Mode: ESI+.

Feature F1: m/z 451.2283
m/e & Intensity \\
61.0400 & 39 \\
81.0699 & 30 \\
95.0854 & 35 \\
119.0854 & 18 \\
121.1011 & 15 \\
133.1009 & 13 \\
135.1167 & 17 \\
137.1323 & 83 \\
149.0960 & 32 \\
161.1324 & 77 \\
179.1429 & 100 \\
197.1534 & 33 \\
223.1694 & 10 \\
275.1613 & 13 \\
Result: Fragments with one fitting formula: 161.1324 C12H17+, 149.0960 C10H13O+, 137.1323 C10H17+, 135.1167 C10H15+, 133.1009 C10H13+, 121.1011 C9H13+, 119.0854 C9H11+, 95.0854 C7H11+, 81.0699 C6H9+. Tentative formulas, best first: C19H35N2O10+ (score 0.45, explains 96%). Observed at 4.0 min.

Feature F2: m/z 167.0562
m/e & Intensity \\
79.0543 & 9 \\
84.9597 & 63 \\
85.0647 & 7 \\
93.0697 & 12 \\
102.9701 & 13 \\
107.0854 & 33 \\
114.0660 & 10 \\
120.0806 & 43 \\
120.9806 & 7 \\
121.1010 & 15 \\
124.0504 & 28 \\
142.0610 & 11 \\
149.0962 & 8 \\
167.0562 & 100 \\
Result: Ion C6H7N4O2+, likely [M+H]+ of C6H6N4O2; structure open. Much of the strong signal is not assigned to this ion. Observed at 4.0 min.

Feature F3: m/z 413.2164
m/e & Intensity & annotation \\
81.0699 & 18 & C6H9+ \\
85.0284 & 21 & C4H5O2+ \\
95.0854 & 71 & C7H11+ \\
107.0854 & 12 & C8H11+ \\
109.1011 & 49 & C8H13+ \\
121.1010 & 25 & C9H13+ \\
123.1166 & 16 & C9H15+ \\
135.0803 & 24 & C9H11O+ \\
137.1323 & 12 & C10H17+ \\
177.1272 & 55 & C12H17O+ \\
181.0857 & 40 & C10H13O3+ \\
197.0808 & 12 & C10H13O4+ \\
237.1478 & 43 & C14H21O3+ \\
237.1849 & 100 & C15H25O2+ \\
Result: Ion C21H33O8+, likely [M+H]+ of C21H32O8; structure open. Confidence 0.81. Observed at 4.0 min.

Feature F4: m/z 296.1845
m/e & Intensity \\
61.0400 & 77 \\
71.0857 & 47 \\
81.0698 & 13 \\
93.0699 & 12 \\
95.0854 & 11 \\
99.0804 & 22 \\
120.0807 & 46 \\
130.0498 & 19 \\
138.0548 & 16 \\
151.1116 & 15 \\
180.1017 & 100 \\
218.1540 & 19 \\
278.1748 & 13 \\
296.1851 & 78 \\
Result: Neutral losses: H2O to 278.1748. Fragments with one fitting formula: 151.1116 C10H15O+, 138.0548 C7H8NO2+, 130.0498 C5H8NO3+, 120.0807 C8H10N+, 99.0804 C6H11O+, 95.0854 C7H11+, 93.0699 C7H9+, 81.0698 C6H9+, 71.0857 C5H11+. Commonly read as 120.0807 (phenylalanine immonium), though other structures fit. Observed at 4.0 min.

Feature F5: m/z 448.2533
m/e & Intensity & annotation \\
61.0400 & 13 &  \\
81.0699 & 11 & C6H9+ \\
95.0854 & 30 & C7H11+ \\
107.0854 & 8 & C8H11+ \\
109.1011 & 21 & C8H13+ \\
121.1010 & 12 & C9H13+ \\
135.1166 & 8 & C10H15+ \\
177.1273 & 22 & C12H17O+ \\
181.0857 & 14 & C10H13O3+ \\
195.1367 & 10 &  \\
219.1379 & 19 & C14H19O2+ \\
219.1734 & 8 & C15H23O+ \\
237.1489 & 26 & C14H21O3+ \\
237.1846 & 100 & C15H25O2+ \\
Result: Ion C21H38NO9+, likely [M+NH4]+ of C21H34O9; structure open. Confidence 0.81. Observed at 4.0 min.

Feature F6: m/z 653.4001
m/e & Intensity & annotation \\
76.0394 & 3 &  \\
84.0444 & 11 & C4H6NO+ \\
96.0443 & 3 &  \\
98.0599 & 4 &  \\
126.0548 & 48 & C6H8NO2+ \\
138.0548 & 91 & C7H8NO2+ \\
144.0654 & 17 & C6H10NO3+ \\
168.0654 & 35 & C8H10NO3+ \\
186.0759 & 35 & C8H12NO4+ \\
204.0865 & 100 & C8H14NO5+ \\
205.0898 & 3 &  \\
222.0972 & 4 & C8H16NO6+ \\
339.2666 & 3 &  \\
414.3008 & 4 &  \\
Result: [M+H]+ of C34H56N2O10; a weak lead is CC(=O)NC1C(OC2CCC3(C)C(C2)CC(O)C2C3CCC3(C)C(C(C)CCC(=O)NCC(=O)O)CCC23)OC(CO)C(O)C1O or something close to it. Class: Steroids and steroid derivatives. Confidence 0.51. Observed at 4.0 min.
Ranked candidates for C34H56N2O10 [M+H]+: 0.30 CC(=O)NC1C(OC2CC3CC(O)CCC3(C)C3CCC4(C)C(C(C)CCC(=O)NCC(=O)O)CCC4C23)OC(CO)C(O)C1O; 0.20 CC(=O)NC1C(OC2CCC3(C)C(C2)CC(O)C2C3CCC3(C)C(C(C)CCC(=O)NCC(=O)O)CCC23)OC(CO)C(O)C1O; 0.50 not listed

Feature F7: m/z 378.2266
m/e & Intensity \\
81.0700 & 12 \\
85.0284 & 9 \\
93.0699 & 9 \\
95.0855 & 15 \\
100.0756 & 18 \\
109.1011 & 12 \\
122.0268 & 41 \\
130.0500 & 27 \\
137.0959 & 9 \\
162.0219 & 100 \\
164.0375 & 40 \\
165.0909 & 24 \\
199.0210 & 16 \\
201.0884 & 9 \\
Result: Ion formula C21H32NO5+; adduct and structure open. This scan alone may not settle the call. Much of the strong signal is not assigned to this ion. Observed at 4.0 min.

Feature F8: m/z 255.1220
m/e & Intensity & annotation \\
85.0285 & 3 &  \\
93.0698 & 3 &  \\
95.0854 & 3 &  \\
107.0854 & 3 &  \\
131.0854 & 3 &  \\
135.0803 & 26 & C9H11O+ \\
149.0957 & 3 &  \\
177.0294 & 3 &  \\
177.0909 & 11 & C11H13O2+ (loss of C2H6O3) \\
191.1064 & 7 & C12H15O2+ (loss of CH2O2 + H2O) \\
195.1014 & 100 & C11H15O3+ (loss of C2H4O2) \\
196.1048 & 6 &  \\
219.1380 & 4 &  \\
237.1119 & 8 & C13H17O4+ (loss of H2O) \\
Result: [M+H]+ of C13H18O5; a weak lead is 3,4-dimethyl-5-carboxyethyl-2-furanbutanoic acid, Cc1c(CCCC(=O)O)oc(CCC(=O)O)c1C or something close to it. Confidence 0.51. Observed at 4.1 min.
Ranked candidates for C13H18O5 [M+H]+: 0.28 3,4-dimethyl-5-carboxyethyl-2-furanbutanoic acid, Cc1c(CCCC(=O)O)oc(CCC(=O)O)c1C; 0.19 4-methyl-5-carboxyethyl-2-furanpentanoic acid, Cc1cc(CCCCC(=O)O)oc1CCC(=O)O; 0.53 not listed

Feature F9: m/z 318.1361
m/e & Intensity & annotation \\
76.0216 & 9 & C2H6NS+ \\
81.0699 & 8 & C6H9+ \\
84.0444 & 14 & C4H6NO+ \\
93.0697 & 8 & C7H9+ \\
95.0854 & 24 & C7H11+ \\
109.1011 & 14 & C8H13+ \\
118.0320 & 10 & C4H8NOS+ \\
120.9954 & 8 & C3H5O3S+ \\
122.0269 & 81 & C3H8NO2S+ \\
130.0498 & 40 & C5H8NO3+ \\
146.0268 & 9 & C5H8NO2S+ \\
148.0604 & 9 & C5H10NO4+ \\
162.0218 & 100 & C5H8NO3S+ \\
164.0374 & 39 & C5H10NO3S+ \\
Result: Tentative composition C14H24NO5S+. Confidence 0.53. Observed at 4.1 min.

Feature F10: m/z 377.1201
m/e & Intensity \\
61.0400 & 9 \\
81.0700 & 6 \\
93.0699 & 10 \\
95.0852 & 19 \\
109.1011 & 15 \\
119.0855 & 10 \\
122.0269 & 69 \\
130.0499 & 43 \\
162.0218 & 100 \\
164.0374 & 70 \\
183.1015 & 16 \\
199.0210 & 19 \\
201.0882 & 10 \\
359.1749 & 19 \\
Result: Neutral losses: C6H8O6 to 201.0882. Fragments with one fitting formula: 130.0499 C5H8NO3+, 119.0855 C9H11+, 109.1011 C8H13+, 95.0852 C7H11+, 93.0699 C7H9+, 81.0700 C6H9+. Observed at 4.1 min.

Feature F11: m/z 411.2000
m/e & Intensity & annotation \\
81.0699 & 23 & C6H9+ \\
93.0698 & 90 & C7H9+ \\
95.0854 & 37 & C7H11+ \\
107.0854 & 86 & C8H11+ \\
109.1011 & 100 & C8H13+ \\
119.0854 & 32 & C9H11+ \\
121.1010 & 20 & C9H13+ \\
133.1010 & 39 & C10H13+ \\
135.1167 & 93 & C10H15+ \\
147.1168 & 33 & C11H15+ \\
175.1481 & 19 & C13H19+ \\
189.1635 & 70 & C14H21+ \\
217.1588 & 33 & C15H21O+ \\
235.1305 & 30 &  \\
Result: Tentative composition C21H31O8+. Confidence 0.81. Observed at 4.1 min.

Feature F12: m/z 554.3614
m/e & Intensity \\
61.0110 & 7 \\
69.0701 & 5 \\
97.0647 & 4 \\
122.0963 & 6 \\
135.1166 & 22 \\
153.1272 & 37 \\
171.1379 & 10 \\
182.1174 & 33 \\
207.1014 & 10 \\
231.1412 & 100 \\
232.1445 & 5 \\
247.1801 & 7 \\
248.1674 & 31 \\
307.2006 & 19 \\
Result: Fragments with one fitting formula: 171.1379 C10H19O2+, 153.1272 C10H17O+, 135.1166 C10H15+, 122.0963 C8H12N+, 69.0701 C5H9+. Observed at 4.1 min.

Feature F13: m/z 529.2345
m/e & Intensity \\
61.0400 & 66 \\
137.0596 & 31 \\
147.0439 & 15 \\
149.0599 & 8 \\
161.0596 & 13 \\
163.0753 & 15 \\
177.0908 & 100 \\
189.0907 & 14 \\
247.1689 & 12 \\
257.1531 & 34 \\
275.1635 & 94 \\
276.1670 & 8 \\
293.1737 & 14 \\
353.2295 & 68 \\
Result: Tentative formulas, best first: C19H37N4O13+ (score 0.28, explains 100%). Observed at 4.1 min.

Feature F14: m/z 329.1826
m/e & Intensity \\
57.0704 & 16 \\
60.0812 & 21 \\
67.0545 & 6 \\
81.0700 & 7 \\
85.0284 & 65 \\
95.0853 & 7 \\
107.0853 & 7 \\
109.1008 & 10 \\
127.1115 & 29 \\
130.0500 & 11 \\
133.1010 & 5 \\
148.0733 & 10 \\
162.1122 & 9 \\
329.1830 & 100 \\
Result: Fragments with one fitting formula: 162.1122 C7H16NO3+, 133.1010 C10H13+, 130.0500 C5H8NO3+, 127.1115 C8H15O+, 109.1008 C8H13+, 107.0853 C8H11+, 95.0853 C7H11+, 85.0284 C4H5O2+, 81.0700 C6H9+, 67.0545 C5H7+, 60.0812 C3H10N+, 57.0704 C4H9+. Commonly read as 85.0284 (the acylcarnitine marker), though other structures fit. Observed at 4.1 min.

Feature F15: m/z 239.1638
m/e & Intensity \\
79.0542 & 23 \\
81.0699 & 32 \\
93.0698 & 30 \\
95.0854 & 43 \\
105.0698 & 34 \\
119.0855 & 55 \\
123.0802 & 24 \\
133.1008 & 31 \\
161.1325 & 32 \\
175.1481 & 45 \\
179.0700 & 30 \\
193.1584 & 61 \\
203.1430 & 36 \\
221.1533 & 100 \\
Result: Neutral losses: H2O to 221.1533, 2 H2O to 203.1430, CH2O2 to 193.1584, CH2O2 + H2O to 175.1481. Fragments with one fitting formula: 161.1325 C12H17+, 133.1008 C10H13+, 123.0802 C8H11O+, 119.0855 C9H11+, 105.0698 C8H9+, 95.0854 C7H11+, 93.0698 C7H9+, 81.0699 C6H9+, 79.0542 C6H7+. Observed at 4.1 min.

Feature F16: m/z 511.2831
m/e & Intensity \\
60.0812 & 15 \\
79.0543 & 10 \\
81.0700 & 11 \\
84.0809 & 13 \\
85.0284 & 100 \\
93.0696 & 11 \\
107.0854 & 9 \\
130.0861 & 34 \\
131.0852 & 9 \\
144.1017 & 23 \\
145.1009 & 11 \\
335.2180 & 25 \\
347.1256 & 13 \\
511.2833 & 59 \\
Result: Tentative formulas, best first: C26H43N2O6S+ (score 0.69, explains 96%). If C26H43N2O6S+: peaks explained: 347.1256 C14H23N2O6S+, 335.2180 C15H31N2O6+, 145.1009 C11H13+, 144.1017 C7H14NO2+, 131.0852 C10H11+, 130.0861 C6H12NO2+, 107.0854 C8H11+, 93.0696 C7H9+, 85.0284 C4H5O2+, 84.0809 C5H10N+, 81.0700 C6H9+, 79.0543 C6H7+, 60.0812 C3H10N+. Observed at 4.1 min.

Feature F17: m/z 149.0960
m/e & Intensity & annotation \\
79.0543 & 33 & C6H7+ (loss of C4H6O) \\
86.0600 & 100 &  \\
91.0541 & 14 & C7H7+ (loss of C3H6O) \\
93.0698 & 46 & C7H9+ (loss of C3H4O) \\
105.0332 & 11 & C7H5O+ (loss of C3H8) \\
105.0699 & 13 & C8H9+ (loss of C2H4O) \\
107.0491 & 10 & C7H7O+ (loss of C3H6) \\
107.0854 & 16 & C8H11+ (loss of C2H2O) \\
108.0440 & 18 &  \\
121.0281 & 11 &  \\
121.1010 & 14 & C9H13+ (loss of CO) \\
126.0547 & 26 &  \\
131.0853 & 20 & C10H11+ (loss of H2O) \\
149.0960 & 43 & precursor \\
Result: Ion formula C10H13O+; adduct and structure open. Possibly formed in the source. Confidence 1.00. Observed at 4.1 min.

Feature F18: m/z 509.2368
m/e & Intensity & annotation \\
81.0701 & 39 & C6H9+ \\
93.0699 & 30 & C7H9+ \\
95.0854 & 50 & C7H11+ \\
107.0855 & 46 & C8H11+ \\
109.1010 & 47 & C8H13+ \\
121.1010 & 41 & C9H13+ \\
145.1011 & 29 & C11H13+ \\
159.1168 & 42 & C12H15+ \\
165.0910 & 82 & C10H13O2+ \\
185.1325 & 30 & C14H17+ \\
203.1070 & 34 & C13H15O2+ \\
205.1222 & 32 & C13H17O2+ \\
315.1954 & 54 & C20H27O3+ \\
333.2047 & 100 & C20H29O4+ \\
Result: Tentative composition C26H37O10+. Another ion of the same compound would help confirm this. Confidence 0.62. Observed at 4.1 min.

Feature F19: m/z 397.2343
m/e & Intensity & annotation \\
81.0700 & 51 & C6H9+ \\
84.0808 & 100 & C5H10N+ \\
85.0285 & 51 & C4H5O2+ \\
93.0697 & 48 & C7H9+ \\
95.0855 & 60 & C7H11+ \\
107.0855 & 35 & C8H11+ \\
109.1010 & 44 & C8H13+ \\
119.0855 & 30 & C9H11+ \\
121.1010 & 42 & C9H13+ \\
129.1020 & 58 & C6H13N2O+ \\
130.0862 & 52 & C6H12NO2+ \\
135.1165 & 31 & C10H15+ \\
147.1167 & 36 & C11H15+ \\
203.1794 & 36 & C15H23+ \\
Result: Tentative composition C20H33N2O6+. This scan alone may not settle the call. Confidence 0.66. Observed at 4.2 min.

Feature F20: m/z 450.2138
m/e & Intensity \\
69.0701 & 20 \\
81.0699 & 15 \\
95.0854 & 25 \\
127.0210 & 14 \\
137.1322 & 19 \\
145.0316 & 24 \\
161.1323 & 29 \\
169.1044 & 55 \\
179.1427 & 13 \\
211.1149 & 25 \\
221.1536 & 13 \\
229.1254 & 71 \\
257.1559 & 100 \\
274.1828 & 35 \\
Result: Neutral losses: C6H8O6 to 274.1828. Fragments with one fitting formula: 161.1323 C12H17+, 137.1322 C10H17+, 95.0854 C7H11+, 81.0699 C6H9+, 69.0701 C5H9+. Tentative formulas, best first: C20H36NO8S+ (score 0.21, explains 97%). Observed at 4.2 min.

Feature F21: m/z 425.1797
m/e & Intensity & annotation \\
93.0697 & 100 & C7H9+ \\
99.0803 & 38 & C6H11O+ \\
107.0854 & 45 & C8H11+ \\
109.0647 & 38 & C7H9O+ \\
114.0661 & 58 &  \\
119.0854 & 42 & C9H11+ \\
121.0646 & 80 & C8H9O+ \\
121.1010 & 91 & C9H13+ \\
163.1481 & 72 & C12H19+ \\
175.0755 & 38 & C11H11O2+ \\
175.1480 & 59 & C13H19+ \\
187.1152 & 37 &  \\
203.1428 & 41 & C14H19O+ \\
231.1380 & 75 & C15H19O2+ \\
Result: Tentative composition C21H29O9+. Confidence 0.89. Observed at 4.2 min.

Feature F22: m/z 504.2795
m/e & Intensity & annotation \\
60.0812 & 10 & C3H10N+ \\
69.0701 & 9 & C5H9+ \\
81.0699 & 4 &  \\
83.0856 & 7 & C6H11+ \\
84.0444 & 5 & C4H6NO+ \\
85.0284 & 100 & C4H5O2+ \\
149.1324 & 7 & C11H17+ \\
162.1123 & 6 & C7H16NO3+ \\
167.1431 & 6 & C11H19O+ \\
203.0338 & 12 & C11H7O4+ \\
269.1742 & 15 & C15H25O4+ \\
328.2475 & 86 & C18H34NO4+ \\
329.2519 & 8 &  \\
504.2796 & 17 & precursor \\
Result: Tentative composition C24H42NO10+. This scan alone may not settle the call. Confidence 0.77. Observed at 4.2 min.

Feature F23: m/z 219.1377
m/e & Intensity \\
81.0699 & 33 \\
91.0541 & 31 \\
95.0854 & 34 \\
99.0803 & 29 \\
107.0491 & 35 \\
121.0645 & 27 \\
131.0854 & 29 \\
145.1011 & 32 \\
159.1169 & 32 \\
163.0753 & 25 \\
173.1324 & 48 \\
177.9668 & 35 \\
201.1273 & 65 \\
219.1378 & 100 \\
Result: Neutral losses: H2O to 201.1273, CH2O2 to 173.1324, C4H8 to 163.0753, C2H4O2 to 159.1169. Fragments with one fitting formula: 173.1324 C13H17+, 159.1169 C12H15+, 145.1011 C11H13+, 131.0854 C10H11+, 121.0645 C8H9O+, 107.0491 C7H7O+, 99.0803 C6H11O+, 95.0854 C7H11+, 91.0541 C7H7+, 81.0699 C6H9+. Commonly read as 91.0541 (benzyl or tropylium), though other structures fit. Observed at 4.2 min.

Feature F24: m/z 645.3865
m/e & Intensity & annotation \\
83.0492 & 16 & C5H7O+ \\
101.0596 & 15 & C5H9O2+ \\
111.0804 & 14 & C7H11O+ \\
145.1010 & 16 & C11H13+ \\
159.1014 & 24 & C8H15O3+ \\
159.1166 & 15 & C12H15+ \\
253.1947 & 53 & C19H25+ \\
281.2258 & 20 & C21H29+ \\
355.2630 & 17 &  \\
379.2991 & 30 &  \\
397.3099 & 60 &  \\
415.3205 & 100 & C27H43O3+ \\
416.3240 & 15 &  \\
433.3310 & 28 & C27H45O4+ \\
Result: Tentative composition C33H57O12+. Confidence 0.59. Observed at 4.2 min.

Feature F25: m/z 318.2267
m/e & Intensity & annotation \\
79.0544 & 52 & C6H7+ \\
81.0700 & 100 & C6H9+ \\
93.0697 & 76 & C7H9+ \\
95.0853 & 63 & C7H11+ \\
99.0803 & 41 & C6H11O+ \\
105.0698 & 49 & C8H9+ \\
107.0854 & 76 & C8H11+ \\
109.1010 & 50 & C8H13+ \\
119.0853 & 44 & C9H11+ \\
121.1008 & 59 & C9H13+ \\
149.0961 & 43 & C10H13O+ \\
163.1481 & 86 & C12H19+ \\
205.1590 & 41 & C14H21O+ \\
223.1691 & 46 & C14H23O2+ (loss of C2H9NO3) \\
Result: Ion C16H32NO5+, likely [M+NH4]+ of C16H28O5; structure open. Confidence 0.80. Observed at 4.2 min.

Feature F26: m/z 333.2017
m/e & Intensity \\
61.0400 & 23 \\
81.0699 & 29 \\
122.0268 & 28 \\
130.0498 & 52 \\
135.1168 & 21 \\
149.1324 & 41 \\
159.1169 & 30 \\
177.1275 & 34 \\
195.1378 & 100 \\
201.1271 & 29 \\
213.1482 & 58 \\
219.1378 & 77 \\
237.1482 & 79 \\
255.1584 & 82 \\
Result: Tentative formulas, best first: C15H29N2O6+ (score 0.58, explains 96%). The first would be C15H28N2O6 as [M+H]+. If C15H29N2O6+: peaks explained: 255.1584 C14H23O4+, 237.1482 C14H21O3+, 219.1378 C14H19O2+, 213.1482 C12H21O3+, 201.1271 C14H17O+, 195.1378 C12H19O2+, 177.1275 C12H17O+, 159.1169 C12H15+, 149.1324 C11H17+, 135.1168 C10H15+, 130.0498 C5H8NO3+, 81.0699 C6H9+. Observed at 4.2 min.

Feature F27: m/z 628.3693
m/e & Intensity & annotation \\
76.0396 & 11 & C2H6NO2+ \\
114.0664 & 11 &  \\
180.1013 & 26 & C10H14NO2+ \\
199.1480 & 12 & C15H19+ \\
209.1324 & 21 & C16H17+ \\
213.1627 & 11 & C16H21+ \\
227.1433 & 12 & C16H19O+ \\
253.1949 & 11 & C19H25+ \\
319.2415 & 38 & C24H31+ \\
337.2513 & 72 & C24H33O+ \\
397.3111 & 19 & C27H41O2+ \\
412.2840 & 100 &  \\
415.3220 & 21 & C27H43O3+ \\
430.2939 & 49 & C26H40NO4+ \\
Result: Ion C32H54NO11+, likely [M+H]+ of C32H53NO11; structure open. Class: Steroids and steroid derivatives. Confidence 0.92. Observed at 4.2 min.
Ranked candidates for C32H53NO11 [M+H]+: 0.08 CC(CCC(=O)NCC(=O)O)C1CCC2C3C(O)CC4CC(OC5OC(CO)C(O)C(O)C5O)CCC4(C)C3CC(O)C12C (in silico); 0.03 CC(CCC(=O)NCC(=O)O)C1CCC2C3C(O)CC4CC(O)CCC4(C)C3CC(OC3OC(CO)C(O)C(O)C3O)C12C (in silico); 0.89 not listed

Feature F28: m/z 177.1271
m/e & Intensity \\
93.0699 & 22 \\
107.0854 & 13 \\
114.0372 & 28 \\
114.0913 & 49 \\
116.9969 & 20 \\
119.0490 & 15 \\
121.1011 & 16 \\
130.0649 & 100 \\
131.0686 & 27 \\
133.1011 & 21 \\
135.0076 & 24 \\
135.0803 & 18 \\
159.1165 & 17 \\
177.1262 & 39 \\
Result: Ion formula C12H17O+; adduct and structure open. Observed at 4.2 min.

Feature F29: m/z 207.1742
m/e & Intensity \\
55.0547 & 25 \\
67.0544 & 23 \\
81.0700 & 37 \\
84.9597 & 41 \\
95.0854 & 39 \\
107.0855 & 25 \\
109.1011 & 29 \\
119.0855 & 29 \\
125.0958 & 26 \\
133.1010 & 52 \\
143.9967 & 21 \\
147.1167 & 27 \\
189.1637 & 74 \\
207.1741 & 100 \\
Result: Neutral losses: H2O to 189.1637. Fragments with one fitting formula: 147.1167 C11H15+, 133.1010 C10H13+, 125.0958 C8H13O+, 119.0855 C9H11+, 109.1011 C8H13+, 107.0855 C8H11+, 95.0854 C7H11+, 81.0700 C6H9+, 67.0544 C5H7+, 55.0547 C4H7+. Observed at 4.2 min.

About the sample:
Species: Homo sapiens
Instrument: Q Exactive
Clinical group: no diabetes, overweight
Material: urine
Method: C18 RP-UHPLC, positive mode, Q Exactive
Title: IIN - Seed Urine Data
Tags: Urine, Diabetes, Human
MassIVE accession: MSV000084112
